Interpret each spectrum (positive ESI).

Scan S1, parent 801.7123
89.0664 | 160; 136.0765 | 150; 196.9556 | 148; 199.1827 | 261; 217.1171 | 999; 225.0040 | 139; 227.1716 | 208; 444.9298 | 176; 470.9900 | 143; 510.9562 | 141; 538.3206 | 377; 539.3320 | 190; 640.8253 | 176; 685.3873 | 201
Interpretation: Fragments with one fitting formula: 136.0765 C8H10NO+. Possible markers: 136.0765 (tyrosine immonium). RT = 4.2 min

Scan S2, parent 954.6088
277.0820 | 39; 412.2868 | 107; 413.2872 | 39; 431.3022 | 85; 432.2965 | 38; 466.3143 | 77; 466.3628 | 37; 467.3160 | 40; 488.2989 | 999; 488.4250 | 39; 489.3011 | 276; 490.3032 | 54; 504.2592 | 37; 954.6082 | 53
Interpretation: Composition C52H86N2NaO12+; not identified further. What was isolated is the M+1 isotope of that ion. (p = 0.98). RT = 5.1 min

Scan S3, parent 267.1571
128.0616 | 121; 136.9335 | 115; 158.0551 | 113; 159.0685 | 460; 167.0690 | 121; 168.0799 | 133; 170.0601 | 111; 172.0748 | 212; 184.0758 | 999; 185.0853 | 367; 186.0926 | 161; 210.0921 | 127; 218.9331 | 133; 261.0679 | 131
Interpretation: Unassigned. RT = 6.3 min

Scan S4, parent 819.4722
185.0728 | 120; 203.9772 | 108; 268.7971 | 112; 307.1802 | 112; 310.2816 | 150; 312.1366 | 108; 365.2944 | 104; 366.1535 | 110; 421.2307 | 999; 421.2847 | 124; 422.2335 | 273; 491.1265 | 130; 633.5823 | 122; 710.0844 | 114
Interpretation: Tentatively Tri(butoxyethyl)phosphate, CCCCOCCOP(=O)(OCCOCCCC)OCCOCCCC (C18H39O7P, [2M+Na]+). This ion alone may not settle the call. (p = 0.53). RT = 7.2 min

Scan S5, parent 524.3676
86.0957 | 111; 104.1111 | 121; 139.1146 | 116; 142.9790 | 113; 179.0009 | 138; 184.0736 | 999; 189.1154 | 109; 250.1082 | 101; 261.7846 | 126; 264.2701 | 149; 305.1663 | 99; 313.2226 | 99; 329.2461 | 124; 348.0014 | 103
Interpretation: Composition C26H55NO7P+; not identified further. This scan alone may not settle the call. (p = 0.91). RT = 7.4 min

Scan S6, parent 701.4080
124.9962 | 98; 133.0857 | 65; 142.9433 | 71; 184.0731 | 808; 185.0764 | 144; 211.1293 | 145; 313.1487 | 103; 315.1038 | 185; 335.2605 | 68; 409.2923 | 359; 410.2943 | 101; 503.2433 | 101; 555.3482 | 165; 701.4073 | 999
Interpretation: Precursor loses C6H10O4 to 555.3482. RT = 7.7 min

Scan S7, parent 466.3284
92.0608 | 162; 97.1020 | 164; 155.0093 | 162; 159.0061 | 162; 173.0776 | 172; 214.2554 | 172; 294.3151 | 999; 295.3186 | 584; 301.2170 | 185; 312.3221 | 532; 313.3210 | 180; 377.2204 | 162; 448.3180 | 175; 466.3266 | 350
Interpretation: Precursor loses H2O to 448.3180. Main product ions: 448.3180 C23H47NO5P+, 301.2170 C20H29O2+, 294.3151 C20H40N+, 159.0061 C2H8O6P+, 155.0093 C3H8O5P+, 97.1020 C7H13+. Ion formula probably C23H49NO6P+. RT = 7.7 min

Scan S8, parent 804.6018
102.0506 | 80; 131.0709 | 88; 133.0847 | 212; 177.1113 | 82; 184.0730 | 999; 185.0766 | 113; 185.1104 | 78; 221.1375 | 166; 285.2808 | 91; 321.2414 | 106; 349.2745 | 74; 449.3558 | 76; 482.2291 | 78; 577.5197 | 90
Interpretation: Unassigned. RT = 8.3 min

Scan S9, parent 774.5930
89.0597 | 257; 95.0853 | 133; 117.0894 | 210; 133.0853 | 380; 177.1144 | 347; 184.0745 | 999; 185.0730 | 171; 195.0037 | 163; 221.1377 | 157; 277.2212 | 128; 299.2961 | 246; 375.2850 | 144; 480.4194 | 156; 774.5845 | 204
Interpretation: Fragments with one fitting formula: 95.0853 C7H11+, 89.0597 C4H9O2+. Possible markers: 89.0597 (polyethylene glycol unit). RT = 8.8 min

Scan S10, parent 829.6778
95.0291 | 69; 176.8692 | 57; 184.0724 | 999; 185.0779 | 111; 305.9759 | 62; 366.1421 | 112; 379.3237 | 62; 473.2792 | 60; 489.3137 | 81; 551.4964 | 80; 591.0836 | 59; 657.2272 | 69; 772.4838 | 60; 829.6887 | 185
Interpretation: Ion formula probably C47H94N2O7P+. (p = 0.58). RT = 9.1 min

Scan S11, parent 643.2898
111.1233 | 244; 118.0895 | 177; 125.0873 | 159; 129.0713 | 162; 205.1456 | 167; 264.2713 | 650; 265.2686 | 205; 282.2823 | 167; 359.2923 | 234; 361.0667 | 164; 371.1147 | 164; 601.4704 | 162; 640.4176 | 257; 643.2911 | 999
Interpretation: Ion formula probably C33H50NaO7P2+. This ion alone may not settle the call. RT = 10.0 min

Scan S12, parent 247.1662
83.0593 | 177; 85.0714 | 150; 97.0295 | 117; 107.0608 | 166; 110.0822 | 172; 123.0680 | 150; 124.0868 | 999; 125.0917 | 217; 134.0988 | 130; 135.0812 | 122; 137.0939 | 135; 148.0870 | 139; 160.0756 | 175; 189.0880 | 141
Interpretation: Peaks explained: 124.0868 C6H10N3+, 107.0608 C6H7N2+, 83.0593 C4H7N2+. Ion formula probably C12H19N6+. (p = 0.69). RT = 10.1 min

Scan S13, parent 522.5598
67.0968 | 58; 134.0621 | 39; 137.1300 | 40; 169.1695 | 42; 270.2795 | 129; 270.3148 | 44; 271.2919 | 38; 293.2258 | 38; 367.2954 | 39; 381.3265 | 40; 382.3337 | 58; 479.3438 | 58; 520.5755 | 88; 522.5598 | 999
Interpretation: Fragments with one fitting formula: 169.1695 C10H21N2+. RT = 10.5 min

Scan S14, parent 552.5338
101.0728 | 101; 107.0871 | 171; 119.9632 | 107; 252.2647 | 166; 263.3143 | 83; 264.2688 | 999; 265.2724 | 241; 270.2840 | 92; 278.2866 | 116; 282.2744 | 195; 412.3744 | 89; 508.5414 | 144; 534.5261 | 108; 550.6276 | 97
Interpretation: Precursor loses CO2 to 508.5414. Fragment formulas: 508.5414 C34H70NO+, 264.2688 C18H34N+. C35H70NO3+; most likely C35H69NO3 as [M+H]+. No structure assigned. Likely class: Sphingolipids. (p = 0.75). RT = 10.7 min

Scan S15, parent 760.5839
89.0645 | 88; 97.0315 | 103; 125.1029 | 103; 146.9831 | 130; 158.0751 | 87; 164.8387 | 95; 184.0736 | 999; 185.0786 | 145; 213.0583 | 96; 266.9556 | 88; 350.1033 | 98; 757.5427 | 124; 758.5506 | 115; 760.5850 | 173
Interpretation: Peaks explained: 184.0736 C5H15NO4P+, 146.9831 C4H4O4P+. Likely the lipid PC 34:1 (C42H82NO8P, [M+H]+). (p = 0.75). RT = 10.8 min

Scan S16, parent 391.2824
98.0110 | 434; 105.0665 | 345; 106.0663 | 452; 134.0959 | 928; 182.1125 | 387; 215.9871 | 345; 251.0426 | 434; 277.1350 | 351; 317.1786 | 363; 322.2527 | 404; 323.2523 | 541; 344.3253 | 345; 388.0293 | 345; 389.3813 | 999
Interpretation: Fragments with one fitting formula: 134.0959 C9H12N+. RT = 10.9 min

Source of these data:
Organism: Pseudomonas aeruginosa
Instrument: maXis
Strain: PACF09
Treatment: no bicarbonate (control)
Study: Bicarbonate and Pseudomonas 3D
Accession: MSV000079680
